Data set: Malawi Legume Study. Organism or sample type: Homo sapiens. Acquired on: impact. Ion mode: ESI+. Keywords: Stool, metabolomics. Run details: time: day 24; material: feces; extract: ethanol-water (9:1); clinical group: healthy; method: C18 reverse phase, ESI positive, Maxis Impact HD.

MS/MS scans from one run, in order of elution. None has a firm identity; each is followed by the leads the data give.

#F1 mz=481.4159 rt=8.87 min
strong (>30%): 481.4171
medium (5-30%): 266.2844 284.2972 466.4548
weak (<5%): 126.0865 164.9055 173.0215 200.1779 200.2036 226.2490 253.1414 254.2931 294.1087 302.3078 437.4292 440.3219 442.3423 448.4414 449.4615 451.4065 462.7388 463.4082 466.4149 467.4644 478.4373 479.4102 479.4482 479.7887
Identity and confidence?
Neutral losses: CH2O to 451.4065.

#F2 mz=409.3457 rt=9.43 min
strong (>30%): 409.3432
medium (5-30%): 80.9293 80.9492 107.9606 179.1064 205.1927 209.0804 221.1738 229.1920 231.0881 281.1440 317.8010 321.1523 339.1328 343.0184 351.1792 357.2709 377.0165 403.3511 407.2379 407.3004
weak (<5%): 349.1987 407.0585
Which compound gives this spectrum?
Ion formula C27H46NaO+; adduct and structure open. Another ion of the same compound would help confirm this.

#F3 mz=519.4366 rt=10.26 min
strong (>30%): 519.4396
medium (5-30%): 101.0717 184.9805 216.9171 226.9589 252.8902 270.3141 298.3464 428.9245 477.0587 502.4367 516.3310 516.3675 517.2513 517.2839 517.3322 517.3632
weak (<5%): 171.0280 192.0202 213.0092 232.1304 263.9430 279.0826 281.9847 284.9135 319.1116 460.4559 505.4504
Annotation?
Fragments with one fitting formula: 101.0717 C4H9N2O+.

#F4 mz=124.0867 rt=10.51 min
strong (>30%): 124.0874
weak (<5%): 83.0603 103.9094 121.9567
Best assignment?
Ion formula probably C6H10N3+.
